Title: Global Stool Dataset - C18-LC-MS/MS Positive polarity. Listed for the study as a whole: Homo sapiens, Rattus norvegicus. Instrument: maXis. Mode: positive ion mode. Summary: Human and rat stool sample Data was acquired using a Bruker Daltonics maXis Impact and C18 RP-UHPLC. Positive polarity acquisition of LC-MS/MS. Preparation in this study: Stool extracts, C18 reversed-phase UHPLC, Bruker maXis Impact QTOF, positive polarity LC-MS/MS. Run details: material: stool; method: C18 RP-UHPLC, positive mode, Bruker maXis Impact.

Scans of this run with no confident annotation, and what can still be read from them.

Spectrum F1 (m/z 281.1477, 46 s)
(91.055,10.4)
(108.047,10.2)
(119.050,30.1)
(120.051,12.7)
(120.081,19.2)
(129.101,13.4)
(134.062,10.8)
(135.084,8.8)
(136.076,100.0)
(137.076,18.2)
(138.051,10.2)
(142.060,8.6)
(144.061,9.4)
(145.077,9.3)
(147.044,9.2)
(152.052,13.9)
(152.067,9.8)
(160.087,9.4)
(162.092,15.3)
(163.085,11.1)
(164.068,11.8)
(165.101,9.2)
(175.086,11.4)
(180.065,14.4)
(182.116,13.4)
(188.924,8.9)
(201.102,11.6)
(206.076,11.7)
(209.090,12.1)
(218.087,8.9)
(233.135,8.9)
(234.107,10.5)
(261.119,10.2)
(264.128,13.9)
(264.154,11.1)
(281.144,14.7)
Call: Ion formula probably C14H21N2O4+.
Peak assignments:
- 209.090 C10H13N2O3+ (C4H8O lost)
- 201.102 C12H13N2O+ (C2H8O3 lost)
- 182.116 C10H16NO2+ (C4H5NO2 lost)
- 180.065 C9H10NO3+ (C5H11NO lost)
- 175.086 C10H11N2O+ (C4H10O3 lost)
- 165.101 C9H13N2O+ (C5H8O3 lost)
- 163.085 C9H11N2O+ (C5H10O3 lost)
- 147.044 C9H7O2+ (C5H14N2O2 lost)
- 136.076 C8H10NO+ (C6H11NO3 lost)
- 129.101 C6H13N2O+ (C8H8O3 lost)
- 120.081 C8H10N+ (C6H11NO4 lost)
- 119.050 C8H7O+ (C6H14N2O3 lost)
- 91.055 C7H7+ (C7H14N2O4 lost)

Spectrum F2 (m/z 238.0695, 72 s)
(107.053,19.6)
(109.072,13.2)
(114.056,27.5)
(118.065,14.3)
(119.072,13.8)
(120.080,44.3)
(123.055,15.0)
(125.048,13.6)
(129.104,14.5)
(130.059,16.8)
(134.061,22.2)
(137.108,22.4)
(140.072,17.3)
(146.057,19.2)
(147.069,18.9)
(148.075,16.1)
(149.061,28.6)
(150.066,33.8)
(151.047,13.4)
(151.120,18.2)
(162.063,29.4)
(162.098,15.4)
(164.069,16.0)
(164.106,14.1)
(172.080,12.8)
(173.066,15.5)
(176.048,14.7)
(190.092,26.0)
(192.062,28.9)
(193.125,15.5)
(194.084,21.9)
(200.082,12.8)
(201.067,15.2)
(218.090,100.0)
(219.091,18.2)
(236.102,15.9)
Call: Losses from the precursor: C2H2O3 to 164.069. Fragments with one fitting formula: 118.065 C8H8N+, 114.056 C5H8NO2+.

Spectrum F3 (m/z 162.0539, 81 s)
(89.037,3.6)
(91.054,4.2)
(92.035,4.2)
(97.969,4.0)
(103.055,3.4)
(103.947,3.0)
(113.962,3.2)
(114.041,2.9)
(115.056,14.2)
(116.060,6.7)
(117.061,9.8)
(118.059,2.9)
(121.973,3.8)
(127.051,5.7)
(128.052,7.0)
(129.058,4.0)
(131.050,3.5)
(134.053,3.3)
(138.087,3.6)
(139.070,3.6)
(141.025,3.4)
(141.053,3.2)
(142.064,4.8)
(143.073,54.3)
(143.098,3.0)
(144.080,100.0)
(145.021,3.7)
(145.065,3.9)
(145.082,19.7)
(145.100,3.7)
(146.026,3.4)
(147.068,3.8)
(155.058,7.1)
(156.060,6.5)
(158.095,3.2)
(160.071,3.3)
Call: Ion formula probably C9H8NO2+. May be an in-source fragment. Some main peaks are unassigned, so the spectrum may be mixed.
